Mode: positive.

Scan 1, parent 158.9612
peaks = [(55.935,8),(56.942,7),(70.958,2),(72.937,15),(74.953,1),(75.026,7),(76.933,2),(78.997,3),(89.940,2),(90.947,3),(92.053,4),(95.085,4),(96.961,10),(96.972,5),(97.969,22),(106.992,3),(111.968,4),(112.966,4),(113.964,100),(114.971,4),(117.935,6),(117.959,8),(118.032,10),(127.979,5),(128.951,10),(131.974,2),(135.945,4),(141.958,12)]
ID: Reads as inorganic or metal-containing ion. Confidence 0.80. tR 111 s.

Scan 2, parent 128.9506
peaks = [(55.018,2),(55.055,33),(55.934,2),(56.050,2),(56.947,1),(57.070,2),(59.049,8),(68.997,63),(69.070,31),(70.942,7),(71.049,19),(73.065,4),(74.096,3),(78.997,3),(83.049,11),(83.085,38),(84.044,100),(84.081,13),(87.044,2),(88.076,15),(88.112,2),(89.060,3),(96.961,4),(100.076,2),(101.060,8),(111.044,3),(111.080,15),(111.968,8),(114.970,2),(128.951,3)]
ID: Formula: undetermined. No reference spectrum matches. tR 113 s.

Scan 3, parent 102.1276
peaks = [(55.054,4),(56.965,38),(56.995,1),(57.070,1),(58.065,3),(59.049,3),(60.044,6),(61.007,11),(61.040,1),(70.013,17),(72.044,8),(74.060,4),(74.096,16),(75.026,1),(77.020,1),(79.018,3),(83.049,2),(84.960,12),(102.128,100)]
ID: Ion formula C6H16N+; adduct and structure open. tR 111 s.

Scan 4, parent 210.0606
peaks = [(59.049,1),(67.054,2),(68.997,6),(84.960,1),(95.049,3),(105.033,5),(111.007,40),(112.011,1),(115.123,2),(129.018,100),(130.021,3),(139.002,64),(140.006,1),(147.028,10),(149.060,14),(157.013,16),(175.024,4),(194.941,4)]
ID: Likely Citric acid, O=C(O)CC(O)(CC(=O)O)C(=O)O (C6H8O7, [M+NH4]+). Likely class: Carboxylic acids and derivatives. Confidence 0.82. tR 113 s.
Chance of each structure for C6H8O7 [M+NH4]+: Citric acid, O=C(O)CC(O)(CC(=O)O)C(=O)O: 82% | other: 18%
Peak formulas, by exact mass: m/z 68.997 C3HO2+ | m/z 111.007 C5H3O3+ | m/z 129.018 C5H5O4+ | m/z 147.028 C5H7O5+ | m/z 157.013 C6H5O5+

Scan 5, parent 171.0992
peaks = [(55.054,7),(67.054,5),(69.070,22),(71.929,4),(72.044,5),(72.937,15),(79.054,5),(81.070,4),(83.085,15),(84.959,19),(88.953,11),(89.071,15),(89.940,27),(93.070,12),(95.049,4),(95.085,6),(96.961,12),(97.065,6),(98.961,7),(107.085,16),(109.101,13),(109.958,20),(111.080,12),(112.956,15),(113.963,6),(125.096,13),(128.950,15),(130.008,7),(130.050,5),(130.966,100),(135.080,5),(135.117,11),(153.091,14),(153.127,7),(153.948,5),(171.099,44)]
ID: Ion formula C7H16NaO3+; adduct and structure open. Another ion of the same compound would help confirm this. Much of the strong signal is not assigned to this ion. tR 112 s.

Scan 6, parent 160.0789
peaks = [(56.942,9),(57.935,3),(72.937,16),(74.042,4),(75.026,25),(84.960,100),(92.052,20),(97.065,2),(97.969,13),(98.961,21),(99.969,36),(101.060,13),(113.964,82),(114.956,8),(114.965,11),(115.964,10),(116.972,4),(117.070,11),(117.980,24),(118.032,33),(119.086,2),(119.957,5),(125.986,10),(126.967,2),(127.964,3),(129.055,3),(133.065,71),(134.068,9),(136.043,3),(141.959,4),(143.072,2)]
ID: Best ion formula, uncertain: C7H14NOS+. This scan alone may not settle the call. Much of the strong signal is not assigned to this ion. tR 114 s.

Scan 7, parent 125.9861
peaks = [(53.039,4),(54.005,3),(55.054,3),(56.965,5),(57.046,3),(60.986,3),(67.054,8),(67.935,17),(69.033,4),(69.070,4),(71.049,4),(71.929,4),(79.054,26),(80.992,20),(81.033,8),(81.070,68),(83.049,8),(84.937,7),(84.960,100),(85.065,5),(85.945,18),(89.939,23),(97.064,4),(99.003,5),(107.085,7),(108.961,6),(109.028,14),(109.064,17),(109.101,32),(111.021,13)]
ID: Formula: undetermined. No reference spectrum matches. tR 113 s.

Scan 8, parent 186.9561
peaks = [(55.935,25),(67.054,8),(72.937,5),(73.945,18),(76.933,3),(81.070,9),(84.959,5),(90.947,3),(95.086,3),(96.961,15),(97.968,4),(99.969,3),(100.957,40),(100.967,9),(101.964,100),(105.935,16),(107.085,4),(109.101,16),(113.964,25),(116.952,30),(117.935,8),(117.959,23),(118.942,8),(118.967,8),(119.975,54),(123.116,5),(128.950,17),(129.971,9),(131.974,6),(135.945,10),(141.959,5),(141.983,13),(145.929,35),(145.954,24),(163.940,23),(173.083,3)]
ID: Reads as inorganic or metal-containing ion. Confidence 0.80. tR 112 s.

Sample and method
The study covers: Aspergillaceae sp., Meruliaceae sp.
Mass spectrometer: Q Exactive Plus
Material: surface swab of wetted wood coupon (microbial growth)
Method: reverse phase LC-MS/MS, Q Exactive Plus
Extract: ethanol swab extract
Title: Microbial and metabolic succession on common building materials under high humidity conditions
Tags: metabolomics, built environment, wood
Accession: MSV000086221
